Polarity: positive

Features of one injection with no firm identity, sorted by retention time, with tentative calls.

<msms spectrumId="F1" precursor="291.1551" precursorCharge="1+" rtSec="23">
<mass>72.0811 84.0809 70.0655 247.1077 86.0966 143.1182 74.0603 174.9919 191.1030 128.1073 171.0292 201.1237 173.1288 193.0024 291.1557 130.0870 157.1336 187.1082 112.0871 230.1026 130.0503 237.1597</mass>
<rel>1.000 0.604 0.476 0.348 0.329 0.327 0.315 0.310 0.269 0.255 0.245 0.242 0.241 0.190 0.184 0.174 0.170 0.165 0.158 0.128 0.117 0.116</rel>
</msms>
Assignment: Ion formula probably C12H23N2O6+. Likely class: Carboxylic acids and derivatives.
Peaks:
- 70.0655 = C4H8N+
- 72.0811 = C4H10N+
- 74.0603 = C3H8NO+
- 84.0809 = C5H10N+
- 86.0966 = C5H12N+
- 128.1073 = C7H14NO+ (C5H9NO5 lost)
- 130.0503 = C5H8NO3+ (C7H15NO3 lost)
- 130.0870 = C6H12NO2+ (C6H11NO4 lost)
- 143.1182 = C7H15N2O+ (C5H8O5 lost)
- 157.1336 = C8H17N2O+ (C4H6O5 lost)
- 173.1288 = C8H17N2O2+ (C4H6O4 lost)
- 187.1082 = C8H15N2O3+ (C4H8O3 lost)
- 191.1030 = C7H15N2O4+ (C5H8O2 lost)
- 201.1237 = C9H17N2O3+ (C3H6O3 lost)
- 230.1026 = C10H16NO5+ (C2H7NO lost)
- 291.1557 = precursor

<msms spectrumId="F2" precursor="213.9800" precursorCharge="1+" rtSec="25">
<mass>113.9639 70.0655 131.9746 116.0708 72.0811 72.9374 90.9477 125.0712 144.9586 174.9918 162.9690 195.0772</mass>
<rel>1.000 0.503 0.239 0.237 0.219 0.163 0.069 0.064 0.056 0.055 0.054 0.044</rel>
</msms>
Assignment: Likely inorganic or metal-containing ion.

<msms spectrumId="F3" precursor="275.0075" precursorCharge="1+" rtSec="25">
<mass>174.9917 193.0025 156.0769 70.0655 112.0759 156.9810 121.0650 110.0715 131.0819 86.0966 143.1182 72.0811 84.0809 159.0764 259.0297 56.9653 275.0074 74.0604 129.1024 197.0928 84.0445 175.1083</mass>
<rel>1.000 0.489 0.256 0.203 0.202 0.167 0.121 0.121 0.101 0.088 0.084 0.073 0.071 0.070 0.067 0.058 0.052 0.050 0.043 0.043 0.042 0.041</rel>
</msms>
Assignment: Small ions: 72.0811 C4H10N+, 70.0655 C4H8N+. Often a marker: 70.0655 (proline immonium); isomers are possible.

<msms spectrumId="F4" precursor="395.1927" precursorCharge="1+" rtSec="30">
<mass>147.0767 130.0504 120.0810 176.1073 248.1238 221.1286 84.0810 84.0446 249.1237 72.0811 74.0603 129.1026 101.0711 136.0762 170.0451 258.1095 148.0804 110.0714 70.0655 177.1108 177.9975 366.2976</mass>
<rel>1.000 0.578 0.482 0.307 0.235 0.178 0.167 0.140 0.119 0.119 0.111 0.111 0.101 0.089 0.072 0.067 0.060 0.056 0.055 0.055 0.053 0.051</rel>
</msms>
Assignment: [M+H]+ of C18H26N4O6; a weak lead is Thr-Phe-Gln, CC(O)C(N)C(=O)NC(Cc1ccccc1)C(=O)NC(CCC(N)=O)C(=O)O or something close to it. Likely class: Polypeptides.
Structure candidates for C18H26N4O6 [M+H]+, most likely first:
- Thr-Phe-Gln, CC(O)C(N)C(=O)NC(Cc1ccccc1)C(=O)NC(CCC(N)=O)C(=O)O: 0.60
- not listed: 0.40
Peaks:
- 70.0655 = C4H8N+
- 72.0811 = C4H10N+
- 74.0603 = C3H8NO+
- 84.0446 = C4H6NO+
- 84.0810 = C5H10N+
- 101.0711 = C4H9N2O+
- 110.0714 = C5H8N3+
- 120.0810 = C8H10N+
- 129.1026 = C6H13N2O+
- 130.0504 = C5H8NO3+
- 136.0762 = C8H10NO+
- 147.0767 = C5H11N2O3+
- 170.0451 = C7H8NO4+
- 176.1073 = C11H14NO+
- 221.1286 = C12H17N2O2+ (C6H10N2O4 lost)
- 248.1238 = C9H18N3O5+ (C9H9NO lost)
- 249.1237 = C13H17N2O3+ (C5H10N2O3 lost)
- 258.1095 = C10H16N3O5+ (C8H11NO lost)

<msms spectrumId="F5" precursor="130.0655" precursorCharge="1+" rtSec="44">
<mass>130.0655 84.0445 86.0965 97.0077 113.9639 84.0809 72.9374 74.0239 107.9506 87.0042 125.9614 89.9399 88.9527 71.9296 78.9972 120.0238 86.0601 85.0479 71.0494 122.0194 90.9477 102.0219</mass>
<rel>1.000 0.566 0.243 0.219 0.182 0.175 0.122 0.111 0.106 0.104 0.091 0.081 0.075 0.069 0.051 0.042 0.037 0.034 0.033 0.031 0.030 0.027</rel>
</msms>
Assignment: Ion formula probably C9H8N+. This spectrum alone may not be enough to confirm it. Some main peaks are unassigned, so the spectrum may be mixed.

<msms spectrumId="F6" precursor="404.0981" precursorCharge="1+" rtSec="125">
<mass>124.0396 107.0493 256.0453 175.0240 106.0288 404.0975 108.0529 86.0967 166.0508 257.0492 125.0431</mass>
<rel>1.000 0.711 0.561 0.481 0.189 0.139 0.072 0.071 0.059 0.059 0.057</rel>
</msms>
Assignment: Small ions: 124.0396 C6H6NO2+, 107.0493 C7H7O+, 86.0967 C5H12N+. Candidate ion formulas, none certain: C11H24N3O9P2+, score 0.18.

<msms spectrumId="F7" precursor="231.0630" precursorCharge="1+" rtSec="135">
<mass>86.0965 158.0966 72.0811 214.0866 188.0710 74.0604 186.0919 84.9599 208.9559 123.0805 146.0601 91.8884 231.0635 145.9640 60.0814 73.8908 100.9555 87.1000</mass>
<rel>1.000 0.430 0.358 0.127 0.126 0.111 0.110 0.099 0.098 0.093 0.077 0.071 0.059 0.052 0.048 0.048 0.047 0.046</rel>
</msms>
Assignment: Small ions: 123.0805 C8H11O+, 86.0965 C5H12N+, 74.0604 C3H8NO+, 72.0811 C4H10N+. Often a marker: 86.0965 (leucine or isoleucine immonium); isomers are possible.

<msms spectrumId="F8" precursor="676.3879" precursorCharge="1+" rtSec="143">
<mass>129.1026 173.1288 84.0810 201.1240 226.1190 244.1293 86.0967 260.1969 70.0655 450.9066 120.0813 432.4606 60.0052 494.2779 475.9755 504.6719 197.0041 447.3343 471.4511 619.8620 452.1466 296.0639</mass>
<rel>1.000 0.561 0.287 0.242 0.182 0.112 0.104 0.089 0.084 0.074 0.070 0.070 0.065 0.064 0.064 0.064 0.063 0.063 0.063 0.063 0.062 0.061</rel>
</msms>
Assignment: Small ions: 173.1288 C8H17N2O2+, 129.1026 C6H13N2O+, 120.0813 C8H10N+, 86.0967 C5H12N+, 84.0810 C5H10N+, 70.0655 C4H8N+. Often a marker: 84.0810 (lysine or pipecolate immonium); isomers are possible.

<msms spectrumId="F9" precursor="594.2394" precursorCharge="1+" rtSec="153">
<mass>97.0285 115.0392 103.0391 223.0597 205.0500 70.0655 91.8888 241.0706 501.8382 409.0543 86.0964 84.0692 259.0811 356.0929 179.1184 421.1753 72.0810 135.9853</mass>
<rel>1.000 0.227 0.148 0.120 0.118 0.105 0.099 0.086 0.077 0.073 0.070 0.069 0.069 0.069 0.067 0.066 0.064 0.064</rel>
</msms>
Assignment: Likely formula C25H36O15 ([M+NH4]+, ion C25H40NO15+). A better scan would help confirm this.
Peaks:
- 97.0285 = C5H5O2+
- 103.0391 = C4H7O3+
- 115.0392 = C5H7O3+
- 205.0500 = C11H9O4+
- 223.0597 = C11H11O5+
- 241.0706 = C11H13O6+
- 259.0811 = C11H15O7+

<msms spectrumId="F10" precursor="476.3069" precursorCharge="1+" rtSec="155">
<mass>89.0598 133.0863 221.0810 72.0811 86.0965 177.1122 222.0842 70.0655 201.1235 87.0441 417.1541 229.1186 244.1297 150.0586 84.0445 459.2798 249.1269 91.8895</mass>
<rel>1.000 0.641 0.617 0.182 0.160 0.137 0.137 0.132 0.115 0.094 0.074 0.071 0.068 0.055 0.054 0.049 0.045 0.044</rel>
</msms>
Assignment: Likely decaethylene glycol, OCCOCCOCCOCCOCCOCCOCCOCCOCCOCCO (C20H42O11, [M+NH4]+).
Structure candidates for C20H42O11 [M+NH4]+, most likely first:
- decaethylene glycol, OCCOCCOCCOCCOCCOCCOCCOCCOCCOCCO: 0.85
- not listed: 0.15
Peaks:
- 87.0441 = C4H7O2+
- 89.0598 = C4H9O2+ (*CCOCCO)
- 133.0863 = C6H13O3+ (*CCOCCOCCO)
- 177.1122 = C8H17O4+ (*CCOCCOCCOCCO)
- 221.0810 = C12H13O4+
- 249.1269 = C18H17O+
- 459.2798 = C20H43O11+ (NH3 lost)

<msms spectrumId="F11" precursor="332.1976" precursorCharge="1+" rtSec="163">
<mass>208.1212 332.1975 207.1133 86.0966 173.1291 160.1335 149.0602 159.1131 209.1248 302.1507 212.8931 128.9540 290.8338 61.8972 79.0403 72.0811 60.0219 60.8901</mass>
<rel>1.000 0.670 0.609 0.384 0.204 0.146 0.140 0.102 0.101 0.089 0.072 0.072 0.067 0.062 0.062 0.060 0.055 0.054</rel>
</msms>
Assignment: Small ions: 173.1291 C8H17N2O2+, 160.1335 C8H18NO2+, 159.1131 C7H15N2O2+, 86.0966 C5H12N+, 72.0811 C4H10N+. Often a marker: 86.0966 (leucine or isoleucine immonium); isomers are possible. Candidate ion formulas, none certain: C18H26N3O3+, score 0.38.

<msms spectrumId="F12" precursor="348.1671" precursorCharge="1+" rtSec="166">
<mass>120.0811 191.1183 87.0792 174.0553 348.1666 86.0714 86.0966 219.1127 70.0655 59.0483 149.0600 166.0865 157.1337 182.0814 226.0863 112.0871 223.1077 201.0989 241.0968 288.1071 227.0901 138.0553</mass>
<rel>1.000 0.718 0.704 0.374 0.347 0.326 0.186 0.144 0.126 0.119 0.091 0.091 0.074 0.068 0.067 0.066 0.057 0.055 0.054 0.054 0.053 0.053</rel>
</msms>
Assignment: Candidate ion formulas, none certain: C16H22N5O4+, score 0.54. The first would be C16H21N5O4 as [M+H]+. Under C16H22N5O4+: fragment formulas: 241.0968 C14H13N2O2+, 226.0863 C14H12NO2+, 223.1077 C11H15N2O3+, 219.1127 C12H15N2O2+, 201.0989 C7H13N4O3+, 191.1183 C11H15N2O+, 182.0814 C9H12NO3+, 174.0553 C10H8NO2+, 166.0865 C9H12NO2+, 157.1337 C8H17N2O+, 149.0600 C9H9O2+, 138.0553 C7H8NO2+, 120.0811 C8H10N+, 112.0871 C5H10N3+, 86.0966 C5H12N+, 86.0714 C3H8N3+, 70.0655 C4H8N+.

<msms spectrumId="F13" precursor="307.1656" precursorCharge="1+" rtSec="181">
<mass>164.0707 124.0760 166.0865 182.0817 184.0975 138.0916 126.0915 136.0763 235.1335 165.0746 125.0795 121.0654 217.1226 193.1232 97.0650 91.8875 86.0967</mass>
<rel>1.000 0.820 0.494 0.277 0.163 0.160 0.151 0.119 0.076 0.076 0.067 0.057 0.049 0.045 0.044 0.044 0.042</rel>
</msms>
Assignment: Ion formula probably C16H23N2O4+. This ion alone may not settle the call.
Peaks:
- 86.0967 = C5H12N+
- 97.0650 = C6H9O+
- 121.0654 = C8H9O+ (C8H14N2O3 lost)
- 124.0760 = C7H10NO+ (C9H13NO3 lost)
- 126.0915 = C7H12NO+ (C9H11NO3 lost)
- 136.0763 = C8H10NO+ (C8H13NO3 lost)
- 138.0916 = C8H12NO+ (C8H11NO3 lost)
- 164.0707 = C9H10NO2+ (C7H13NO2 lost)
- 166.0865 = C9H12NO2+ (C7H11NO2 lost)
- 182.0817 = C9H12NO3+ (C7H11NO lost)
- 184.0975 = C9H14NO3+ (C7H9NO lost)
- 193.1232 = C12H17O2+ (C4H6N2O2 lost)
- 217.1226 = C14H17O2+ (C2H6N2O2 lost)
- 235.1335 = C14H19O3+ (C2H4N2O lost)

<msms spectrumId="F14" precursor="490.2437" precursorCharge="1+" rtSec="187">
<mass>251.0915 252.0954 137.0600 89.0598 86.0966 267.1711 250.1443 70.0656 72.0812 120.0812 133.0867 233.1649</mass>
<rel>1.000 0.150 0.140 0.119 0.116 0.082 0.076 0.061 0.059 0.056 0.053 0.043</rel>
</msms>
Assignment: Small ions: 137.0600 C8H9O2+, 133.0867 C6H13O3+, 120.0812 C8H10N+, 89.0598 C4H9O2+, 86.0966 C5H12N+, 72.0812 C4H10N+, 70.0656 C4H8N+.

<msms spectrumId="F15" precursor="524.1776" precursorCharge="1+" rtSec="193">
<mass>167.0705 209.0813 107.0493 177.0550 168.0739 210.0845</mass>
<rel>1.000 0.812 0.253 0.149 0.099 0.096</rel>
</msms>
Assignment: Ion formula probably C24H30NO12+.
Peaks:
- 107.0493 = C7H7O+
- 167.0705 = C9H11O3+
- 177.0550 = C10H9O3+
- 209.0813 = C11H13O4+

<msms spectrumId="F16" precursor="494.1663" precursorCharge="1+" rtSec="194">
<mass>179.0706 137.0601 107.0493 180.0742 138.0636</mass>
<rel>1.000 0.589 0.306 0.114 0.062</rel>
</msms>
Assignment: Small ions: 137.0601 C8H9O2+, 107.0493 C7H7O+.

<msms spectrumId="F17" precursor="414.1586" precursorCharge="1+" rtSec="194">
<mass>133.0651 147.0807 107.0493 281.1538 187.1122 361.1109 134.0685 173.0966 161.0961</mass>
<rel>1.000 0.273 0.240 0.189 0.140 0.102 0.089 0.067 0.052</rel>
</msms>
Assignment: Small ions: 161.0961 C11H13O+, 107.0493 C7H7O+. Candidate ion formulas, none certain: C22H25ClN3O3+, score 0.17.

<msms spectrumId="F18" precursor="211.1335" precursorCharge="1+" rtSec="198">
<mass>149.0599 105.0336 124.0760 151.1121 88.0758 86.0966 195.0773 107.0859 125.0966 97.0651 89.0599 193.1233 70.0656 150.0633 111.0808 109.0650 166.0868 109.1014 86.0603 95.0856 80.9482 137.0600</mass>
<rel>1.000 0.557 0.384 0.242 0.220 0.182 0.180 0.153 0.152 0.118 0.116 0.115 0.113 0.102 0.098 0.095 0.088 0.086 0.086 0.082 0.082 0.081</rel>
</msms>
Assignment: Neutral losses: H2O to 193.1233, C2H4O2 to 151.1121. Small ions: 166.0868 C9H12NO2+, 151.1121 C10H15O+, 137.0600 C8H9O2+, 125.0966 C8H13O+, 111.0808 C7H11O+, 109.1014 C8H13+, 109.0650 C7H9O+, 107.0859 C8H11+, 97.0651 C6H9O+, 95.0856 C7H11+, 89.0599 C4H9O2+, 88.0758 C4H10NO+, 86.0966 C5H12N+. Often a marker: 86.0966 (leucine or isoleucine immonium); isomers are possible.

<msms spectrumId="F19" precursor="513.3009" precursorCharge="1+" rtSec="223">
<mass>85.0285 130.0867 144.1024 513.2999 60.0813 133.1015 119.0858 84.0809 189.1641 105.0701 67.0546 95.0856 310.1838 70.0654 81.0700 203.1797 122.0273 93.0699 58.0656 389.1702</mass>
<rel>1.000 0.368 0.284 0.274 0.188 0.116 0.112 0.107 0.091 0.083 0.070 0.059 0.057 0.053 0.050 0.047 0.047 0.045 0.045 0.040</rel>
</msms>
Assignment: Small ions: 144.1024 C7H14NO2+, 133.1015 C10H13+, 130.0867 C6H12NO2+, 119.0858 C9H11+, 105.0701 C8H9+, 95.0856 C7H11+, 85.0285 C4H5O2+, 84.0809 C5H10N+, 70.0654 C4H8N+, 67.0546 C5H7+, 60.0813 C3H10N+. Often a marker: 85.0285 (the acylcarnitine marker); isomers are possible.

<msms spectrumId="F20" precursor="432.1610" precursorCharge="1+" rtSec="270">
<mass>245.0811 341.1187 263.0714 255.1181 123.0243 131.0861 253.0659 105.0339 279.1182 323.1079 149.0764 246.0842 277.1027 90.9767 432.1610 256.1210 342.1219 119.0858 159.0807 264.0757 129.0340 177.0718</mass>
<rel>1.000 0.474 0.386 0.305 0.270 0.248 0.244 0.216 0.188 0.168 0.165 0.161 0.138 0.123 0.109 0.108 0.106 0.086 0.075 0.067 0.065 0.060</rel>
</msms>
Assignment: Ion formula probably C26H23FNO4+.
Peaks:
- 119.0858 = C9H11+
- 123.0243 = C7H4FO+
- 149.0764 = C10H10F+
- 159.0807 = C11H11O+
- 177.0718 = C11H10FO+
- 245.0811 = C14H13O4+ (C12H10FN lost)
- 277.1027 = C19H14FO+ (C7H9NO3 lost)
- 432.1610 = precursor

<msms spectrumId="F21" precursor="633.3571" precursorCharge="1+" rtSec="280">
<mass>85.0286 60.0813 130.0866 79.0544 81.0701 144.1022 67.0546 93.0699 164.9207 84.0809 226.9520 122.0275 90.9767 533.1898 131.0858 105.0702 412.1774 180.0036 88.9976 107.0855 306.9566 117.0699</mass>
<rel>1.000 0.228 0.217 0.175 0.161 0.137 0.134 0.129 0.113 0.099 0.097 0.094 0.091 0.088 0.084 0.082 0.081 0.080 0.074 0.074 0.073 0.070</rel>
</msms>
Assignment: Small ions: 144.1022 C7H14NO2+, 131.0858 C10H11+, 130.0866 C6H12NO2+, 117.0699 C9H9+, 107.0855 C8H11+, 105.0702 C8H9+, 93.0699 C7H9+, 85.0286 C4H5O2+, 84.0809 C5H10N+, 81.0701 C6H9+, 79.0544 C6H7+, 67.0546 C5H7+, 60.0813 C3H10N+. Often a marker: 85.0286 (the acylcarnitine marker); isomers are possible. Candidate ion formulas, none certain: C34H53N2O7S+, score 0.17.

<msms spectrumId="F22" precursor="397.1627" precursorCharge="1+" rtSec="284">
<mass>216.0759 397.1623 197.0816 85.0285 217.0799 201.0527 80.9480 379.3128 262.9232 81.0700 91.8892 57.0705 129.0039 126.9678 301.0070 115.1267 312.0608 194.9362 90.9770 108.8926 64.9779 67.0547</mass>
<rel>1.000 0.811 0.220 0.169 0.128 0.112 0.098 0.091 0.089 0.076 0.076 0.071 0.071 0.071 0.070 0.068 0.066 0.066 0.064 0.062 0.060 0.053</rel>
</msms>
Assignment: [M+Na]+ of C21H26O6; a weak lead is C=CCc1cc(OC)c(OC(C)C(O)c2ccc(O)c(OC)c2)c(OC)c1 or something close to it.
Structure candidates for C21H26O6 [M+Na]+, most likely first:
- C=CCc1cc(OC)c(OC(C)C(O)c2ccc(O)c(OC)c2)c(OC)c1: 0.33
- C=CCc1cc(OC)c(OC(C)C(O)c2cc(O)cc(OC)c2)c(OC)c1: 0.06
- not listed: 0.61
Peaks:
- 57.0705 = C4H9+
- 67.0547 = C5H7+
- 81.0700 = C6H9+
- 85.0285 = C4H5O2+
- 197.0816 = C10H13O4+
- 201.0527 = C10H10NaO3+ (C11H16O3 lost)
- 216.0759 = C11H13NaO3+•
- 397.1623 = precursor
